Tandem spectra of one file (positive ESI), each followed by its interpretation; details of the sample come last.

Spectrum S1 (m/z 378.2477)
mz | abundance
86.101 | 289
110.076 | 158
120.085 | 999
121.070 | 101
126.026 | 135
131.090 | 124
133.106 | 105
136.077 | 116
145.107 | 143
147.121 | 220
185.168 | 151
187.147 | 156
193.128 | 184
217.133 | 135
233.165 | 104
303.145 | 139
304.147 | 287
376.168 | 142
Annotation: Formula candidates: C22H36NO2S+, score 0.09. Retention 226 s.

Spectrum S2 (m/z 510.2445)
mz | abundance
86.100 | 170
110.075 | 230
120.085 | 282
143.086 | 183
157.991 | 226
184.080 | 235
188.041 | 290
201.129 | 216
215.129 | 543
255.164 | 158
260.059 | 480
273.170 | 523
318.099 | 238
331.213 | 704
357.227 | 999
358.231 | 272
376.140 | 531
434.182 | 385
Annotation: Formula candidates: C28H36N3O4S+, score 0.18. Retention 237 s.

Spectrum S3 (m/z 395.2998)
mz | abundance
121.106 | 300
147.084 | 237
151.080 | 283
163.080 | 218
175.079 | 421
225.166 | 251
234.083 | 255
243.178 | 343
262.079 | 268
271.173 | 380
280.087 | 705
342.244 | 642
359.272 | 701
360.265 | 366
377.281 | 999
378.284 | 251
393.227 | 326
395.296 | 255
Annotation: Mass differences fit H2O + NH3 to 360.265. Retention 242 s.

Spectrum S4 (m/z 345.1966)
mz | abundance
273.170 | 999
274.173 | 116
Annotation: Formula candidates: C15H29N4O3S+, score 0.08. Retention 246 s.

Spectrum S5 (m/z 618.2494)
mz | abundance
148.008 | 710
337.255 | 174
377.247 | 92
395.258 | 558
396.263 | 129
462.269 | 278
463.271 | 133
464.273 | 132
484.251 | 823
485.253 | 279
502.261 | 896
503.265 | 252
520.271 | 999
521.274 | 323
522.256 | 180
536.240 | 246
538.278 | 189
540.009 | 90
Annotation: Best ion formula, uncertain: C26H46NNaO10PS+. (p = 0.58). Retention 254 s.
Candidates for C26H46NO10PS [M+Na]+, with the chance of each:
  CC(CCC(=O)NCCS(=O)(=O)O)C1CCC2C3C(O)CC4CC(OP(=O)(O)O)CCC4(C)C3CC(O)C12C: 15%
  something else: 85%
Annotated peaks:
  148.008: C4H6NO3S+

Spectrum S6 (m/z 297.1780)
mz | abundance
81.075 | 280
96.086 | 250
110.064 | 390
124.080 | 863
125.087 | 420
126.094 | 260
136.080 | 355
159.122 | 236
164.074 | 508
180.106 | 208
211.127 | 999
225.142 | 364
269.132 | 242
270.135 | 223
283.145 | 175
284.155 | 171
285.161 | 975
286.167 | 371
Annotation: Unknown. Retention 269 s.

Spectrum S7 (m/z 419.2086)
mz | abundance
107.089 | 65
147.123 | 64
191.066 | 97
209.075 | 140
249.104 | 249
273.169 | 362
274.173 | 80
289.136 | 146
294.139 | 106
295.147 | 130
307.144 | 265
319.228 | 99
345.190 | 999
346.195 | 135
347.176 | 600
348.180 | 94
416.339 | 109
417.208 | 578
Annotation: No confident match or formula. Retention 274 s.

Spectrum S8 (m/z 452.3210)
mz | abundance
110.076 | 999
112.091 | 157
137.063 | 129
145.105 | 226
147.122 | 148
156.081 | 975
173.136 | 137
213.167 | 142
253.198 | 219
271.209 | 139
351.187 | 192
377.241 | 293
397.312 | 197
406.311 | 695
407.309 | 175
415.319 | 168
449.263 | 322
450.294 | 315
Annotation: Unassigned. Retention 278 s.

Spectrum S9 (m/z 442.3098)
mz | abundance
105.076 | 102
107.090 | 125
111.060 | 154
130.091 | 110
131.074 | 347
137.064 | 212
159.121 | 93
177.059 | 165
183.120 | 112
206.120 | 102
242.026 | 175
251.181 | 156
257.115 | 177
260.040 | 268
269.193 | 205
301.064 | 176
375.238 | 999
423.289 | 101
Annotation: No confident match or formula. Retention 279 s.

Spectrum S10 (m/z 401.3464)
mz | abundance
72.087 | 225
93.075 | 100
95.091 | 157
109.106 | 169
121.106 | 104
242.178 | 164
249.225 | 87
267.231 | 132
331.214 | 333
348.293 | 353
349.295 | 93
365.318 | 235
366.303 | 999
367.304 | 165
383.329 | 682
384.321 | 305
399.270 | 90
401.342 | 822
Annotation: Mass differences fit NH3 to 384.321. Retention 288 s.

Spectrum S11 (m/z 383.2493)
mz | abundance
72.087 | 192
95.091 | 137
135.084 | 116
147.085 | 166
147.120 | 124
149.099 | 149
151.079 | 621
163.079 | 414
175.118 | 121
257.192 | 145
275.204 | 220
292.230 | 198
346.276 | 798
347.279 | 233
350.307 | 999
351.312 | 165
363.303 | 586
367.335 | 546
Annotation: Not annotated. Retention 328 s.

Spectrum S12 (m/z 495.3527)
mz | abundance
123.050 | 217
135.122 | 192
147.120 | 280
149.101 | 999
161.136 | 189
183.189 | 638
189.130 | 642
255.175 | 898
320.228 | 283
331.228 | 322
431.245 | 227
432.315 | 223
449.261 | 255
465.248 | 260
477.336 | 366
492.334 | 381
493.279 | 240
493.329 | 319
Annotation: Best ion formula, uncertain: C28H48NO6+. The selected precursor is its M+1 isotope peak. Retention 336 s.

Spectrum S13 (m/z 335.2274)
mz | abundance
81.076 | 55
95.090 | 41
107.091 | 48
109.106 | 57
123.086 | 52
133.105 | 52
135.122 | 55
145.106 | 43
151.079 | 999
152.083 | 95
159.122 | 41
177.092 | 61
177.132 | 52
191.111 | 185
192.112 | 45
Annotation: Formula candidates: C17H35O4S+, score 0.48. Retention 366 s.

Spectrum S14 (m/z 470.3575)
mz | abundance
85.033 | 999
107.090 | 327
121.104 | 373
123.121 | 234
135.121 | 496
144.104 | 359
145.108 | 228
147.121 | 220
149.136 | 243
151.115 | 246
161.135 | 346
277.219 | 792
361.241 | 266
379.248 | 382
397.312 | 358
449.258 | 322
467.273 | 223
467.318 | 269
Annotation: Unknown. Retention 377 s.

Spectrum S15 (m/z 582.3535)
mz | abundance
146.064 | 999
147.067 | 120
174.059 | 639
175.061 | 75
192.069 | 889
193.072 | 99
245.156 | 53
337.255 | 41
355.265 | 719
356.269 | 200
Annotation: Best ion formula, uncertain: C30H50N3O6S+. The selected precursor is its M+2 isotope peak. (p = 0.57). Retention 380 s.

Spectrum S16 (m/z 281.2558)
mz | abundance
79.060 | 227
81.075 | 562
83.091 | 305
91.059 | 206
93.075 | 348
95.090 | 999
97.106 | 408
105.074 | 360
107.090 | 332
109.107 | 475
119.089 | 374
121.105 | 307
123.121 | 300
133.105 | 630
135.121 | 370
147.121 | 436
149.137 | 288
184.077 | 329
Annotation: Not annotated. Retention 412 s.

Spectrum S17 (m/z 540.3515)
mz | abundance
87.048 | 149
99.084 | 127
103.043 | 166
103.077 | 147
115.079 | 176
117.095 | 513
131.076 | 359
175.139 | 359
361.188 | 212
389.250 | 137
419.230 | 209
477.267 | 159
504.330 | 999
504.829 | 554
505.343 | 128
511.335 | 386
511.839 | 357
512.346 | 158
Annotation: Mass differences fit 2 H2O to 504.330. Retention 429 s.

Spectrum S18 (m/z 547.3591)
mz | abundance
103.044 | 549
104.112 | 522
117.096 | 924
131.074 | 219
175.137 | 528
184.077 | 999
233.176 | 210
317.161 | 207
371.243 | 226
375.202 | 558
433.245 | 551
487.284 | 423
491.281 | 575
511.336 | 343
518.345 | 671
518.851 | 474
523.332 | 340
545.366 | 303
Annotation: Mass differences fit 2 H2O to 511.336. Retention 445 s.

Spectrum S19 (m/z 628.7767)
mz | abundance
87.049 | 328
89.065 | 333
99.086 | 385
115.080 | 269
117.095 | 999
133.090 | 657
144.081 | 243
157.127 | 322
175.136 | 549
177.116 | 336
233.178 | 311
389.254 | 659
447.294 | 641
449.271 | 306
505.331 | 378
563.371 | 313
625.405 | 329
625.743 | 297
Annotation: Reads as siloxane background ion. A better scan would help confirm this. (p = 0.92). Retention 541 s.

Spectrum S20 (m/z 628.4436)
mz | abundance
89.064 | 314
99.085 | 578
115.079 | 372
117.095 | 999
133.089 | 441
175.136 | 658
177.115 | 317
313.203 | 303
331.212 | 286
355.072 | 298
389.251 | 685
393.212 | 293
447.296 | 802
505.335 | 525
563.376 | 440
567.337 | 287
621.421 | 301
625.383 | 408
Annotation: Reads as siloxane background ion. A better scan would help confirm this. (p = 0.93). Retention 543 s.

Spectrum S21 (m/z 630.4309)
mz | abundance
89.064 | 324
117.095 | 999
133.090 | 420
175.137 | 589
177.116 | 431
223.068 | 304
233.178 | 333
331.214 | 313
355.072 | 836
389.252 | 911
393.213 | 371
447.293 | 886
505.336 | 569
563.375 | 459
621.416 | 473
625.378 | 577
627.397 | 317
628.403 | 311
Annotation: Reads as siloxane background ion. A better scan would help confirm this. (p = 0.93). Retention 543 s.

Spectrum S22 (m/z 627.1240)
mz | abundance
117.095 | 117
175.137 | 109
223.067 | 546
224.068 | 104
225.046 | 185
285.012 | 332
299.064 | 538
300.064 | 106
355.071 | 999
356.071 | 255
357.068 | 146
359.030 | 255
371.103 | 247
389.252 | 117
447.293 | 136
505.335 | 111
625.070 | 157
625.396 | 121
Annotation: Reads as siloxane background ion. (p = 0.95). Retention 545 s.

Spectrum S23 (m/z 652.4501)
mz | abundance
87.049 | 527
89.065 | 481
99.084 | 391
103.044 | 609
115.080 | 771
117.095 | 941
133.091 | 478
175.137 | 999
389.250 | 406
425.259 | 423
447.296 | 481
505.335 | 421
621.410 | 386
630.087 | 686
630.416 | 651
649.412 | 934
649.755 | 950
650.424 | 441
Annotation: Mass differences fit CH5N to 621.410. Retention 545 s.

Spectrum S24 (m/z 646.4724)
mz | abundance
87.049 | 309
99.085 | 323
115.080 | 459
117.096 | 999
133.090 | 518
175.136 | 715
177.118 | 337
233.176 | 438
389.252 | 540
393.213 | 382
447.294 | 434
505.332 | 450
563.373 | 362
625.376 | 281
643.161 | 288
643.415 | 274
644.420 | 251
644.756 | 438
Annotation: Best ion formula, uncertain: C31H68NO12+. This spectrum alone may not be enough to confirm it. Some main peaks are unassigned, so the spectrum may be mixed. Retention 553 s.

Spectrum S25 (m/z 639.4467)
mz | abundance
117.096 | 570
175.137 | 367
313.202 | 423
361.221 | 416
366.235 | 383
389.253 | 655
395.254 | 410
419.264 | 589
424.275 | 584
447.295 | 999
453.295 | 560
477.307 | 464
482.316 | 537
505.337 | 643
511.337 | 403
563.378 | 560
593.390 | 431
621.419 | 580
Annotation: No confident match or formula. Retention 611 s.

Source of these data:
Organism or sample type: Mus musculus
Instrument: impact
Health: healthy
Material: feces
Method: LC-MS C18 positive ESI, maXis Impact
Time: day 7 post-infection
Infection phase: post
Extract: 50% methanol
Treatment: uninfected control
Latitude and longitude as deposited: 32.84 N, 117.26 W
